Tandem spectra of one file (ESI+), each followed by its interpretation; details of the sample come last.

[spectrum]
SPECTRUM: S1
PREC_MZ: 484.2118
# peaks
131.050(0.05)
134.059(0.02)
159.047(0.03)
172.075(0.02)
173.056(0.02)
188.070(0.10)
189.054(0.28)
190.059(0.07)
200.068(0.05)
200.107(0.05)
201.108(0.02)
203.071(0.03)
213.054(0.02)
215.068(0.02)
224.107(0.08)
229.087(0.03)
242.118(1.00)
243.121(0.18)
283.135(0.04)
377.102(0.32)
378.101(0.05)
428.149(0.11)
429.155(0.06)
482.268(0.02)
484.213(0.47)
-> Tentative composition C30H30NO5+. Estimated probability 0.79. It comes off at 7.7 min.
Peak formulas, by exact mass: 484.213 C30H30NO5+ precursor | 428.149 C26H22NO5+ loss of C4H8 | 283.135 C18H19O3+ | 242.118 C15H16NO2+ | 224.107 C15H14NO+ | 200.107 C13H14NO+ | 189.054 C11H9O3+ | 188.070 C11H10NO2+ | 131.050 C9H7O+

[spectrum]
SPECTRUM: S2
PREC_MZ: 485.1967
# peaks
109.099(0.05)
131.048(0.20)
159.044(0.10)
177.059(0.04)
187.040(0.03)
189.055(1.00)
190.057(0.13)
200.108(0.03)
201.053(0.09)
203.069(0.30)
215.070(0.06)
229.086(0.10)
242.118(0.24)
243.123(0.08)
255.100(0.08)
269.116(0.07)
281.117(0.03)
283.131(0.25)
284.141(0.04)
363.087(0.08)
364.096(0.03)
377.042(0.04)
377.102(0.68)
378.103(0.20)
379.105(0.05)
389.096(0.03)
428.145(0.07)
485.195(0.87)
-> Tentative composition C30H29O6+. Class: Coumarins and derivatives. Estimated probability 0.51. It comes off at 7.7 min.
Peak formulas, by exact mass: 485.195 C30H29O6+ precursor | 377.102 C22H17O6+ | 363.087 C21H15O6+ | 283.131 C18H19O3+ | 269.116 C17H17O3+ | 255.100 C16H15O3+ | 229.086 C14H13O3+ | 215.070 C13H11O3+ | 203.069 C12H11O3+ | 201.053 C12H9O3+ | 189.055 C11H9O3+ | 159.044 C10H7O2+ | 131.048 C9H7O+

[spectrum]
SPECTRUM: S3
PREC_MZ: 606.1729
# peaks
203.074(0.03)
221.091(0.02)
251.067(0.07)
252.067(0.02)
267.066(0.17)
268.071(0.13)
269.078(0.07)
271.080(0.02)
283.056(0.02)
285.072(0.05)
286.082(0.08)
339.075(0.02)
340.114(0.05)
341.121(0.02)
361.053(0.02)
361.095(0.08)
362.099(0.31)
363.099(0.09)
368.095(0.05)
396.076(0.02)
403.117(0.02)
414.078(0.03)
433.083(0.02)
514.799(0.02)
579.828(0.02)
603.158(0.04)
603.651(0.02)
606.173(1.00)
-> [M+Na]+ of C33H29NO9; a weak lead is Cn1c2c(OC3c4c(ccc5ccc(=O)oc45)OC(C)(C)C3O)c(O)ccc2c(=O)c2c(O)cc3c(c21)C=CC(C)(C)O3 or something close to it. Estimated probability 0.51. It comes off at 7.7 min.
Possible structures for C33H29NO9 [M+Na]+ (probability): 0.18 Cn1c2c(OC3c4c(ccc5ccc(=O)oc45)OC(C)(C)C3O)c(O)ccc2c(=O)c2c(O)cc3c(c21)C=CC(C)(C)O3 | 0.82 not listed
Peak formulas, by exact mass: 606.173 C33H29NNaO9+ precursor | 286.082 C17H13NNaO2+ | 269.078 C14H14NaO4+ | 267.066 C16H11O4+ | 251.067 C14H12NaO3+

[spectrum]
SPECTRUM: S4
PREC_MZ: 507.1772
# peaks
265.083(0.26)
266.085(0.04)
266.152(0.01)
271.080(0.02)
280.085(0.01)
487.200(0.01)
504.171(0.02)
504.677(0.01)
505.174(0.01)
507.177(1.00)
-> Tentative composition C30H28NaO6+. This scan alone may not settle the call. Estimated probability 0.84. It comes off at 7.8 min.
Peak formulas, by exact mass: 265.083 C15H14NaO3+

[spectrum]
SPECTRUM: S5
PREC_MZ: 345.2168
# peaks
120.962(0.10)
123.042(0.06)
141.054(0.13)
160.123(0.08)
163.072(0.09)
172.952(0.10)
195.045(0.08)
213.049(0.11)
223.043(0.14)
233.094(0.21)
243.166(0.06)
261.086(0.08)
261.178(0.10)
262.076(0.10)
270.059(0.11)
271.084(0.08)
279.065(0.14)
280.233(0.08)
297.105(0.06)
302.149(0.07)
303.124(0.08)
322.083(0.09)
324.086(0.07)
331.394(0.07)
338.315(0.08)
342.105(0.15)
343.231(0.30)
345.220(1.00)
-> Tentative composition C16H35NaO4P+. This scan alone may not settle the call. Some main peaks are unassigned, so the spectrum may be mixed. It comes off at 7.8 min.

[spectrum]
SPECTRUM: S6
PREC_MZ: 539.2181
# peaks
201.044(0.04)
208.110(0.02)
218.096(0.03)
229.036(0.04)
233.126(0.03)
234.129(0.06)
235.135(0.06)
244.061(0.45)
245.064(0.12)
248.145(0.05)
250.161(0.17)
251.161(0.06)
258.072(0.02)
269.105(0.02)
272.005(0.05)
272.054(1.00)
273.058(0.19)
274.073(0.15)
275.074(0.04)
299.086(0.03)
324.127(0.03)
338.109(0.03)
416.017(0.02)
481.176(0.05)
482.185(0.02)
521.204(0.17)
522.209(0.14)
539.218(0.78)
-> Losses from the precursor: H2O to 521.204. Candidate ion formulas, none certain: C24H35N4O8S+ (score 0.14, explains 100%). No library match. It comes off at 7.8 min.

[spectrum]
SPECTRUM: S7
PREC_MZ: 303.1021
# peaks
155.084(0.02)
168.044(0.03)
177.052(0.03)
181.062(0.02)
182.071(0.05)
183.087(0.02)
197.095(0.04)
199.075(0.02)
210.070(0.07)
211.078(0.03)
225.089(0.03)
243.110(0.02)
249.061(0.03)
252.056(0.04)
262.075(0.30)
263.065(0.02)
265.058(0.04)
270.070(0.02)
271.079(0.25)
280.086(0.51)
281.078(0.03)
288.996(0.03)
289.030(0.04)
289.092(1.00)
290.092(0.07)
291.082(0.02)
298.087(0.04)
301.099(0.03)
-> Likely metal adduct ion. Estimated probability 0.60. It comes off at 7.9 min.

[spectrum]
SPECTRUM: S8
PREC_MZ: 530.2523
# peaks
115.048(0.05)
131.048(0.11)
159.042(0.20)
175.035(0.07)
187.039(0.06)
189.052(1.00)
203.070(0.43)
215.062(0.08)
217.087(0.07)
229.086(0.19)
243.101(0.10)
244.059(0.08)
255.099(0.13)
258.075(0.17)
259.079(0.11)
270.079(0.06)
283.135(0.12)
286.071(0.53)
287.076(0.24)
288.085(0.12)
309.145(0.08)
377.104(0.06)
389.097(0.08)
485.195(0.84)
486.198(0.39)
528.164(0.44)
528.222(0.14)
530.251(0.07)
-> Losses from the precursor: C2H7N to 485.195. Candidate ion formulas, none certain: C25H41NO9P+ (score 0.11, explains 89%). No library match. It comes off at 7.9 min.

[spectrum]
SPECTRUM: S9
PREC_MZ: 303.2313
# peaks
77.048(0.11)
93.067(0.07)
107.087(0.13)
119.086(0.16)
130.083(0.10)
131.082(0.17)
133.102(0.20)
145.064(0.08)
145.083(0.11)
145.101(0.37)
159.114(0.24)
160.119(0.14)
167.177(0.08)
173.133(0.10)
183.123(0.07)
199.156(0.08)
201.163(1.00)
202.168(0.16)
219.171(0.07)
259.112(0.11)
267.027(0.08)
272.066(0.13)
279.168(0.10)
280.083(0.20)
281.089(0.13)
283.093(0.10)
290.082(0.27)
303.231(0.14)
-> Ion formula C20H31O2+; adduct and structure open. Some main peaks are unassigned, so the spectrum may be mixed. It comes off at 7.9 min.

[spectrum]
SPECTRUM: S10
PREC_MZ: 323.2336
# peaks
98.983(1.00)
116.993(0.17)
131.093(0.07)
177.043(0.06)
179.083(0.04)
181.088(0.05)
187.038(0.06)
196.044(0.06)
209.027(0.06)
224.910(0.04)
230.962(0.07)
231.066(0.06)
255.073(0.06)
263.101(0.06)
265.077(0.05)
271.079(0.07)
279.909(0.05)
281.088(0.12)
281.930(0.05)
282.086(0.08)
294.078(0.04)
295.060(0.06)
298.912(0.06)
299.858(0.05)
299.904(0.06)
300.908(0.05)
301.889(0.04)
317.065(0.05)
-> Tentative composition C16H36O4P+. Class: Organic phosphoric acids and derivatives. Estimated probability 0.87. It comes off at 7.9 min.
Possible structures for C16H35O4P [M+H]+ (probability): 0.25 Bis(2-ethylhexyl) phosphate, CCCCC(CC)COP(=O)(O)OCC(CC)CCCC | 0.75 not listed
Peak formulas, by exact mass: 179.083 C7H16O3P+ | 98.983 H4O4P+

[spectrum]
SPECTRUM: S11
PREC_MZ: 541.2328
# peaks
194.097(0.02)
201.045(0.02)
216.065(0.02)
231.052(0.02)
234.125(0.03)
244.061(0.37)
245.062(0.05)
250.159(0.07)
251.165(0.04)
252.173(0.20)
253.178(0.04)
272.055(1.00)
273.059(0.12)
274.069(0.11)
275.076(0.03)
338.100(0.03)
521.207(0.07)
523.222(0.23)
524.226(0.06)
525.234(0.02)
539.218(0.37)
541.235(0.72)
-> Losses from the precursor: H2O to 523.222. Candidate ion formulas, none certain: C32H33N2O6+ (score 0.67, explains 94%); C24H37N4O8S+ (score 0.09, explains 100%). If right, neutral C32H32N2O6, [M+H]+. Assuming C32H33N2O6+: assigned ions: 523.222 C32H31N2O5+, 274.069 C14H12NO5+, 272.055 C14H10NO5+, 252.173 C18H22N+, 251.165 C15H23O3+, 250.159 C18H20N+, 244.061 C13H10NO4+. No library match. It comes off at 7.9 min.

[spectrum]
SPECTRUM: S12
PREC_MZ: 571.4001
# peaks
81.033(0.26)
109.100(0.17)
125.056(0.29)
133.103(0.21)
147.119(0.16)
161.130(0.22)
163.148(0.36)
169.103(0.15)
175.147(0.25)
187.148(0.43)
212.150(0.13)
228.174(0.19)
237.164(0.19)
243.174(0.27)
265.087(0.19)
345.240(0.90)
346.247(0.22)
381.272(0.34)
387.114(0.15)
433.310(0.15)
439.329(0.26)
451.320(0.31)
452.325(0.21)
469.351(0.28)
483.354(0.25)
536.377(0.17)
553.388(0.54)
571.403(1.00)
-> Tentative composition C35H55O6+. Estimated probability 0.82. It comes off at 8.0 min.
Peak formulas, by exact mass: 571.403 C35H55O6+ precursor | 553.388 C35H53O5+ loss of H2O | 469.351 C27H49O6+ | 451.320 C30H43O3+ | 345.240 C22H33O3+ | 265.087 C17H13O3+ | 243.174 C17H23O+ | 237.164 C18H21+ | 187.148 C14H19+ | 175.147 C13H19+ | 169.103 C13H13+ | 163.148 C12H19+ | 109.100 C8H13+ | 81.033 C5H5O+

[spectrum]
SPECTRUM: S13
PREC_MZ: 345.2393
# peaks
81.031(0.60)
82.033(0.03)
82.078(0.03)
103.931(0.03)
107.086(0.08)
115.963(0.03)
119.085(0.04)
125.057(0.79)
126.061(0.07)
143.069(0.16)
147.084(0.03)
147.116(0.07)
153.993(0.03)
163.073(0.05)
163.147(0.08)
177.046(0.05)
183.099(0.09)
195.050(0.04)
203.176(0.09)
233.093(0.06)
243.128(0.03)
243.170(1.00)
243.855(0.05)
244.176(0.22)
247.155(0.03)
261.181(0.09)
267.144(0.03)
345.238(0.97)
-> Likely formula C20H34O3 ([M+Na]+, ion C20H34NaO3+). Estimated probability 0.83. It comes off at 8.0 min.
Possible structures for C20H34O3 [M+Na]+ (probability): 0.11 CC(C)CC(=O)OC1CC2(C)OC(C)(C)C1CC1C(C)CCC12 | 0.05 CC1=CCC2(C)CCC(O)(C(C)C)C2C(OC(=O)CC(C)C)C1 | 0.04 CCC(C)C(=O)OC(C)(C)C12CC3CC(C1)C(C(C)(C)O)(C3)C2 | 0.80 not listed
Peak formulas, by exact mass: 345.238 C20H34NaO3+ precursor | 261.181 C15H26NaO2+ loss of C5H8O | 243.170 C15H24NaO+ | 183.099 C8H16NaO3+ | 163.147 C12H19+ | 163.073 C8H12NaO2+ | 147.116 C11H15+ | 125.057 C5H10NaO2+ | 107.086 C8H11+ | 81.031 C3H6NaO+

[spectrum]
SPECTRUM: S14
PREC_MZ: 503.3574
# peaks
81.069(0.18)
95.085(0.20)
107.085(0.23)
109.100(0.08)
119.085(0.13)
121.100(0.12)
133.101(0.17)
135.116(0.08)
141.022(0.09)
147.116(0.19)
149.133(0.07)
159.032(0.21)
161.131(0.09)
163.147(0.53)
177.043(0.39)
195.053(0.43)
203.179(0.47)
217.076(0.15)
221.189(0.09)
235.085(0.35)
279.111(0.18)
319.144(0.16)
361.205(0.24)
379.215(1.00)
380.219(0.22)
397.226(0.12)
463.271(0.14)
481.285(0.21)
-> Low-mass fragments fit 149.133 C11H17+, 133.101 C10H13+, 119.085 C9H11+. No confident formula. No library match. It comes off at 8.1 min.

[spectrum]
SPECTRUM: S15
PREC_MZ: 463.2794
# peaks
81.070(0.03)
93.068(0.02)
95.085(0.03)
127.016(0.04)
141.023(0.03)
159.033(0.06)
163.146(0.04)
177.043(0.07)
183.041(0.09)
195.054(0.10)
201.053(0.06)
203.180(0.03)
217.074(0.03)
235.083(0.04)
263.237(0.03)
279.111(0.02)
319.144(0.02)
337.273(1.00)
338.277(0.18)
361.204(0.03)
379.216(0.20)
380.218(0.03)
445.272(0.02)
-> Likely formula C23H43O7P ([M+H]+, ion C23H44O7P+). Class: Glycerophospholipids. This scan alone may not settle the call. Estimated probability 0.91. It comes off at 8.1 min.
Possible structures for C23H43O7P [M+H]+ (probability): 0.45 CCCCCC=CCC=CCCCCCCCC(=O)OCC(O)COP(=O)(O)OCC | 0.04 CCCCCC=CCC=CCCCCCCCC(=O)OCC(O)COP(=O)(OC)OC (in silico) | 0.03 CCCCCC=CCC=CCCCCCCCC(=O)OC(CO)COP(=O)(O)OCC (in silico) | 0.48 not listed
Peak formulas, by exact mass: 337.273 C21H37O3+ | 183.041 C5H12O5P+

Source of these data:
Organism or sample type: Citrus sinensis
Acquired on: maXis 4G
Preparation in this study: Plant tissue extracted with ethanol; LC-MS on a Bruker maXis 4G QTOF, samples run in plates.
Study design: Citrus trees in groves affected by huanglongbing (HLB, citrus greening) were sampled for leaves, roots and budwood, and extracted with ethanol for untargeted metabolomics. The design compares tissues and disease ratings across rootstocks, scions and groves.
Sample metadata: hlb disease rating: 4.5; strain: Ruby Red; genotype: rootstock: 897 (Cleo x Flying Dragon Trifoliate); health: Sick; material: Roots
Dataset: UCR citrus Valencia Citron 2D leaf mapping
